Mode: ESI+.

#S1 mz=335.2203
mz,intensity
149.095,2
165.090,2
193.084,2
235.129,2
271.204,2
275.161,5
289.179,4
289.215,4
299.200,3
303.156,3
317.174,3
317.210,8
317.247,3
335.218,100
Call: Precursor loses H2O to 317.210, 2 H2O to 299.200, CH2O2 to 289.215, C2H6O to 289.179. Low-mass fragments fit 149.095 C10H13O+. It comes off at 497 s.

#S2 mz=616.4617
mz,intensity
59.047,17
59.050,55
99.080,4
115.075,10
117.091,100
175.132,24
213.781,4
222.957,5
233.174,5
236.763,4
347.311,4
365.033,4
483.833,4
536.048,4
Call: Tentatively PPG (10), CC(O)COC(C)COC(C)COC(C)COC(C)COC(C)COC(C)COC(C)COC(C)COC(C)CO (C30H62O11, [M+NH4]+). Class: Organooxygen compounds. Estimated probability 0.64. It comes off at 500 s.
Chance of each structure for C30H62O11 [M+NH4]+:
- PPG (10), CC(O)COC(C)COC(C)COC(C)COC(C)COC(C)COC(C)COC(C)COC(C)COC(C)CO (0.64)
- CC(O)COC(C)COC(C)COC(C)COC(C)COCC(C)OCC(C)OCC(C)OCC(C)OCC(C)O (0.07)
- none of these (0.29)
Peak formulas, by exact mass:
- m/z 233.174 C12H25O4+
- m/z 175.132 C9H19O3+
- m/z 117.091 C6H13O2+
- m/z 115.075 C6H11O2+
- m/z 99.080 C6H11O+
- m/z 59.050 C3H7O+

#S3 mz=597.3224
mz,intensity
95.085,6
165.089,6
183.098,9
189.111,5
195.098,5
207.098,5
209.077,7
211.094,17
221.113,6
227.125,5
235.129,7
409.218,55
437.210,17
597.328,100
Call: Not annotated. It comes off at 504 s.

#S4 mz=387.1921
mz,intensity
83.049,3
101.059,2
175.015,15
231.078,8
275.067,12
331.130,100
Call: Best ion formula, uncertain: C21H32KO4+. Another ion of the same compound would help confirm this. Estimated probability 0.66. It comes off at 506 s.
Peak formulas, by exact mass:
- m/z 331.130 C17H24KO4+ (C4H8 lost)
- m/z 275.067 C13H16KO4+
- m/z 231.078 C12H16KO2+
- m/z 175.015 C8H8KO2+

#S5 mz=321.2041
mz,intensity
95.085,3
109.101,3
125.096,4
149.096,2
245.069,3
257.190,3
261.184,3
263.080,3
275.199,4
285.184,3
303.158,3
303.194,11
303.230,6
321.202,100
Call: Precursor loses H2O to 303.194, 2 H2O to 285.184, CH2O2 to 275.199, C2H4O2 to 261.184. Low-mass fragments fit 125.096 C8H13O+, 109.101 C8H13+, 95.085 C7H11+. It comes off at 507 s.

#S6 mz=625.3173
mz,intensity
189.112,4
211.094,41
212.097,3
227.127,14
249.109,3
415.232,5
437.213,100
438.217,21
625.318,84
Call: Best ion formula, uncertain: C30H50NaO12+. It comes off at 508 s.
Peak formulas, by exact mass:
- m/z 625.318 precursor
- m/z 437.213 C21H34NaO8+
- m/z 415.232 C21H35O8+
- m/z 227.127 C12H19O4+
- m/z 211.094 C9H16NaO4+

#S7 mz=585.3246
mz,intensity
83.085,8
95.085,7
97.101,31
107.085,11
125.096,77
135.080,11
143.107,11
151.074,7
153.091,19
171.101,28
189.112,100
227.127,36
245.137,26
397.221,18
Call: Best ion formula, uncertain: C30H49O11+. It comes off at 509 s.
Peak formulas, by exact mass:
- m/z 397.221 C21H33O7+
- m/z 245.137 C12H21O5+
- m/z 227.127 C12H19O4+
- m/z 189.112 C9H17O4+
- m/z 171.101 C9H15O3+
- m/z 153.091 C9H13O2+
- m/z 143.107 C8H15O2+
- m/z 135.080 C9H11O+
- m/z 125.096 C8H13O+
- m/z 107.085 C8H11+
- m/z 97.101 C7H13+
- m/z 95.085 C7H11+
- m/z 83.085 C6H11+

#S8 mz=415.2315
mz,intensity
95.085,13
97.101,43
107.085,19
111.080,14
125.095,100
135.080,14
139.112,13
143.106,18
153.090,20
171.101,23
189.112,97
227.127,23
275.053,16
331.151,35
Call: Best ion formula, uncertain: C21H35O8+. Estimated probability 0.58. It comes off at 509 s.
Peak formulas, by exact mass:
- m/z 227.127 C12H19O4+
- m/z 189.112 C9H17O4+
- m/z 171.101 C9H15O3+
- m/z 153.090 C9H13O2+
- m/z 143.106 C8H15O2+
- m/z 139.112 C9H15O+
- m/z 135.080 C9H11O+
- m/z 125.095 C8H13O+
- m/z 111.080 C7H11O+
- m/z 107.085 C8H11+
- m/z 97.101 C7H13+
- m/z 95.085 C7H11+

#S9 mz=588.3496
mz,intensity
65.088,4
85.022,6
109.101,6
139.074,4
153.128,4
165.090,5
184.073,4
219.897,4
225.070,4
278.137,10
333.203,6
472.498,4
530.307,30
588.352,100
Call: Low-mass fragments fit 109.101 C8H13+. It comes off at 516 s.

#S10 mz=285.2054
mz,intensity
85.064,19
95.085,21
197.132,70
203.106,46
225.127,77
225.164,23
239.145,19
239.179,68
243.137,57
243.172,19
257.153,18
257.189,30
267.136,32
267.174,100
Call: Ion formula C16H29O4+; adduct and structure open. Another ion of the same compound would help confirm this. It comes off at 516 s.

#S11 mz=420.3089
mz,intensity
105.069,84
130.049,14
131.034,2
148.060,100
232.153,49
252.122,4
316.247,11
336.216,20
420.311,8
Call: C25H42NO4+; most likely C25H41NO4 as [M+H]+. No structure assigned. Class: Carboxylic acids and derivatives. Estimated probability 0.77. It comes off at 519 s.
Peak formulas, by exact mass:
- m/z 420.311 precursor
- m/z 336.216 C19H30NO4+ (C6H12 lost)
- m/z 316.247 C17H34NO4+
- m/z 252.122 C13H18NO4+
- m/z 232.153 C11H22NO4+
- m/z 148.060 C5H10NO4+
- m/z 130.049 C5H8NO3+
- m/z 105.069 C8H9+

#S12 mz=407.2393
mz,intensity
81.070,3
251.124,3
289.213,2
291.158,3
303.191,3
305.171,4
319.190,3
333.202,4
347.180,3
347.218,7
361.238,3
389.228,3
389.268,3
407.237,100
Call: Best ion formula, uncertain: C21H36NaO6+. Estimated probability 0.82. It comes off at 521 s.
Peak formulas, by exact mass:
- m/z 407.237 precursor
- m/z 389.228 C21H34NaO5+ (H2O lost)
- m/z 347.218 C19H32NaO4+ (C2H4O2 lost)
- m/z 333.202 C18H30NaO4+ (C3H6O2 lost)
- m/z 319.190 C19H27O4+ (C2H9NaO2 lost)
- m/z 305.171 C16H26NaO4+
- m/z 303.191 C17H28NaO3+
- m/z 289.213 C17H30NaO2+
- m/z 251.124 C12H20NaO4+
- m/z 81.070 C6H9+

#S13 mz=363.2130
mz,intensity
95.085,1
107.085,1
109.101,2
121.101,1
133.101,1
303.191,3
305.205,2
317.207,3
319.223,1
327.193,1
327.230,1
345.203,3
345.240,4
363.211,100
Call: Best ion formula, uncertain: C19H32NaO5+. Estimated probability 0.59. It comes off at 521 s.
Peak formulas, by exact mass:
- m/z 363.211 precursor
- m/z 345.203 C19H30NaO4+ (H2O lost)
- m/z 319.223 C18H32NaO3+ (CO2 lost)
- m/z 317.207 C18H30NaO3+ (CH2O2 lost)
- m/z 303.191 C17H28NaO3+ (C2H4O2 lost)
- m/z 133.101 C10H13+
- m/z 121.101 C9H13+
- m/z 109.101 C8H13+
- m/z 107.085 C8H11+
- m/z 95.085 C7H11+

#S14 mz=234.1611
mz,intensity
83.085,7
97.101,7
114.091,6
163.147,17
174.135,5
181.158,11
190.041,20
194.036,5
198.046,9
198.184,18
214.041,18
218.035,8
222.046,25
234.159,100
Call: Precursor loses HCl to 198.184. Low-mass fragments fit 163.147 C12H19+, 114.091 C6H12NO+, 97.101 C7H13+, 83.085 C6H11+. It comes off at 523 s.

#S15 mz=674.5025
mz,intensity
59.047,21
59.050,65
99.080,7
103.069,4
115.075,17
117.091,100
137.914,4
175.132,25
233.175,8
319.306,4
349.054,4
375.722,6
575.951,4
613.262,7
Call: Tentatively PPG (11), CC(O)COC(C)COC(C)COC(C)COC(C)COC(C)COC(C)COC(C)COC(C)COC(C)COC(C)CO (C33H68O12, [M+NH4]+). Class: Organooxygen compounds. This scan alone may not settle the call. Estimated probability 0.67. It comes off at 525 s.
Chance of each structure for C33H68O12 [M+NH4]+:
- PPG (11), CC(O)COC(C)COC(C)COC(C)COC(C)COC(C)COC(C)COC(C)COC(C)COC(C)COC(C)CO (0.67)
- none of these (0.33)
Peak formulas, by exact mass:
- m/z 175.132 C9H19O3+
- m/z 117.091 C6H13O2+
- m/z 115.075 C6H11O2+
- m/z 99.080 C6H11O+
- m/z 59.050 C3H7O+

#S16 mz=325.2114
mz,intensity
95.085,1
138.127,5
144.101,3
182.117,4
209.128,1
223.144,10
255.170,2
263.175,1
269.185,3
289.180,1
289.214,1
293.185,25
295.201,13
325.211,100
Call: C17H29N2O4+; most likely C17H28N2O4 as [M+H]+. No structure assigned. Estimated probability 0.86. It comes off at 527 s.
Peak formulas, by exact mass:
- m/z 325.211 precursor
- m/z 295.201 C16H27N2O3+ (CH2O lost)
- m/z 293.185 C16H25N2O3+ (CH4O lost)
- m/z 269.185 C14H25N2O3+ (C3H4O lost)
- m/z 263.175 C15H23N2O2+ (C2H6O2 lost)
- m/z 255.170 C13H23N2O3+ (C4H6O lost)
- m/z 223.144 C12H19N2O2+
- m/z 209.128 C11H17N2O2+
- m/z 182.117 C10H16NO2+
- m/z 144.101 C7H14NO2+
- m/z 138.127 C9H16N+

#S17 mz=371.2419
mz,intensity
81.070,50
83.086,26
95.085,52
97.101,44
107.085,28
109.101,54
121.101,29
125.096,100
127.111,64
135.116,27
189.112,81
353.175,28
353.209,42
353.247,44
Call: C20H35O6+; most likely C20H34O6 as [M+H]+. No structure assigned. Estimated probability 0.71. It comes off at 537 s.
Peak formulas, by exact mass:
- m/z 189.112 C9H17O4+
- m/z 135.116 C10H15+
- m/z 127.111 C8H15O+
- m/z 125.096 C8H13O+
- m/z 121.101 C9H13+
- m/z 109.101 C8H13+
- m/z 107.085 C8H11+
- m/z 97.101 C7H13+
- m/z 95.085 C7H11+
- m/z 83.086 C6H11+
- m/z 81.070 C6H9+

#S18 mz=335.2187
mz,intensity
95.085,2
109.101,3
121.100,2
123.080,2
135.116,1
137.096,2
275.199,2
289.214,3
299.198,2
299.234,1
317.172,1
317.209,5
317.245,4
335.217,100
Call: Best ion formula, uncertain: C18H32NaO4+. This scan alone may not settle the call. Estimated probability 0.82. It comes off at 540 s.
Peak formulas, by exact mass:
- m/z 335.217 precursor
- m/z 275.199 C18H27O2+ (H5NaO2 lost)
- m/z 137.096 C9H13O+
- m/z 135.116 C10H15+
- m/z 123.080 C8H11O+
- m/z 121.100 C9H13+
- m/z 109.101 C8H13+
- m/z 95.085 C7H11+

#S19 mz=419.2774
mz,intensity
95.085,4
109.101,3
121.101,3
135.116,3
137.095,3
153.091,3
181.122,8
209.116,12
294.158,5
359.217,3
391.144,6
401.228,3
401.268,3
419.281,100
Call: Precursor loses H2O to 401.268. Low-mass fragments fit 135.116 C10H15+, 109.101 C8H13+, 95.085 C7H11+. It comes off at 544 s.

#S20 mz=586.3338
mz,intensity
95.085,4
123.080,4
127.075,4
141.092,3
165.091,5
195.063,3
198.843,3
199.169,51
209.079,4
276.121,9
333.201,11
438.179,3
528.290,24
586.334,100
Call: Best ion formula, uncertain: C31H49NNaO8+. This scan alone may not settle the call. Estimated probability 0.81. It comes off at 545 s.
Peak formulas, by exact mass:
- m/z 586.334 precursor
- m/z 276.121 C15H18NO4+
- m/z 209.079 C11H13O4+
- m/z 199.169 C12H23O2+
- m/z 195.063 C8H12NaO4+
- m/z 165.091 C10H13O2+
- m/z 127.075 C7H11O2+
- m/z 123.080 C8H11O+
- m/z 95.085 C7H11+

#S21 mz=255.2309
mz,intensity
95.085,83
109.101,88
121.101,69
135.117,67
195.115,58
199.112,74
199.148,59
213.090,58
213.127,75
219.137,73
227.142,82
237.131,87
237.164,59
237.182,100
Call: Best ion formula, uncertain: C16H31O2+. It comes off at 552 s.

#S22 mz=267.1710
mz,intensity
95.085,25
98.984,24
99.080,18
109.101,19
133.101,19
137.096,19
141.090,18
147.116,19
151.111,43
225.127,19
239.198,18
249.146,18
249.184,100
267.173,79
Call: Ion formula C12H28O4P+; adduct and structure open. This scan alone may not settle the call. Estimated probability 0.97. It comes off at 555 s.
Peak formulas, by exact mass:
- m/z 267.173 precursor
- m/z 151.111 C10H15O+
- m/z 147.116 C11H15+
- m/z 137.096 C9H13O+
- m/z 133.101 C10H13+
- m/z 109.101 C8H13+
- m/z 99.080 C6H11O+
- m/z 98.984 H4O4P+
- m/z 95.085 C7H11+

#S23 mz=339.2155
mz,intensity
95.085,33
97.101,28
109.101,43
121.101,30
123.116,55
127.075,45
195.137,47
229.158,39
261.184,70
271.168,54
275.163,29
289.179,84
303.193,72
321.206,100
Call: C19H31O5+; most likely C19H30O5 as [M+H]+. No structure assigned. Estimated probability 0.88. It comes off at 555 s.
Chance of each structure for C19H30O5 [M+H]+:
- COC(=O)CC1(C)CCC2(OC(=O)CC3C(C)(C)CCCC32C)O1 (0.25)
- none of these (0.75)
Peak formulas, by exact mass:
- m/z 289.179 C18H25O3+ (CH6O2 lost)
- m/z 275.163 C17H23O3+ (C2H8O2 lost)
- m/z 271.168 C18H23O2+ (CH8O3 lost)
- m/z 261.184 C17H25O2+ (C2H6O3 lost)
- m/z 229.158 C16H21O+
- m/z 195.137 C12H19O2+
- m/z 127.075 C7H11O2+
- m/z 123.116 C9H15+
- m/z 121.101 C9H13+
- m/z 109.101 C8H13+
- m/z 97.101 C7H13+
- m/z 95.085 C7H11+

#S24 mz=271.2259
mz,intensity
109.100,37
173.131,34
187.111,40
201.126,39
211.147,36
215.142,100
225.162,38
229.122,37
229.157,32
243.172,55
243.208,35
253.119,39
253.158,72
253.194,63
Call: Best ion formula, uncertain: C16H31O3+. This scan alone may not settle the call. It comes off at 557 s.

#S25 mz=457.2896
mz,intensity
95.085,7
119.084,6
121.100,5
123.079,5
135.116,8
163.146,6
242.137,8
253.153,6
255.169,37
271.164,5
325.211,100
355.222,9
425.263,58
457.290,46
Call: Best ion formula, uncertain: C23H41N2O7+. Estimated probability 0.51. It comes off at 557 s.
Peak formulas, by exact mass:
- m/z 457.290 precursor
- m/z 425.263 C22H37N2O6+ (CH4O lost)
- m/z 355.222 C18H31N2O5+
- m/z 325.211 C17H29N2O4+
- m/z 271.164 C13H23N2O4+
- m/z 255.169 C13H23N2O3+
- m/z 253.153 C13H21N2O3+
- m/z 242.137 C12H20NO4+
- m/z 135.116 C10H15+
- m/z 123.079 C8H11O+
- m/z 121.100 C9H13+
- m/z 119.084 C9H11+
- m/z 95.085 C7H11+

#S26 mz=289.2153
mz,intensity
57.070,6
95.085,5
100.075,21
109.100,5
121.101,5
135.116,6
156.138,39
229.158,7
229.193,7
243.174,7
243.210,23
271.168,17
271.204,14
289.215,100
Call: Ion formula C19H29O2+; adduct and structure open. Estimated probability 1.00. It comes off at 557 s.
Peak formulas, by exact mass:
- m/z 289.215 precursor
- m/z 271.204 C19H27O+ (H2O lost)
- m/z 243.210 C18H27+ (CH2O2 lost)
- m/z 243.174 C17H23O+ (C2H6O lost)
- m/z 229.193 C17H25+ (C2H4O2 lost)
- m/z 229.158 C16H21O+ (C3H8O lost)
- m/z 135.116 C10H15+
- m/z 121.101 C9H13+
- m/z 109.100 C8H13+
- m/z 95.085 C7H11+
- m/z 57.070 C4H9+

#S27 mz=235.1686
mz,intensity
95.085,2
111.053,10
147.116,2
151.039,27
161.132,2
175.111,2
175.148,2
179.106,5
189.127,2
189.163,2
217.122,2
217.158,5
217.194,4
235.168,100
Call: C15H23O2+; most likely C15H22O2 as [M+H]+. No structure assigned. It comes off at 563 s.

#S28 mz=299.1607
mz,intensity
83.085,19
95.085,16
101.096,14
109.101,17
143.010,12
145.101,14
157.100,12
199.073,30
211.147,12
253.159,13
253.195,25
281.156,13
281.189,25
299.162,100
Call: Ion formula C12H28O6P+; adduct and structure open. This scan alone may not settle the call. It comes off at 576 s.

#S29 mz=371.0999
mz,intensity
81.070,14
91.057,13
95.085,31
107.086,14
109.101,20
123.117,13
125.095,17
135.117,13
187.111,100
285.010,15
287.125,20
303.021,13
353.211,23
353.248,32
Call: Low-mass fragments fit 125.095 C8H13O+, 109.101 C8H13+, 107.086 C8H11+, 95.085 C7H11+. It comes off at 581 s.

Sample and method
Source given for the study: environmental samples
Acquired on: LTQ Orbitrap Elite
Sample metadata: setting: coastal air; material: aerosol; method: LC-MS/MS positive mode, LTQ Orbitrap Elite; latitude and longitude as deposited: 32.87 N, 117.25 W
Title: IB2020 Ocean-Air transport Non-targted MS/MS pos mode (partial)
